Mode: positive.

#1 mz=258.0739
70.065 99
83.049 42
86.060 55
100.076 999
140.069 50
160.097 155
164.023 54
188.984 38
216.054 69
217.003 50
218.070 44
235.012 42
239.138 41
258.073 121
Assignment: Tentative composition C9H17KNO5+. This ion alone may not settle the call. Elutes at 0.5 min.

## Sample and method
Sample origin: Homo sapiens
Mass spectrometer: Q Exactive
Extract: 80% methanol
Material: saliva
Time: 19:00 h
Study: SEED - Saliva Dataset
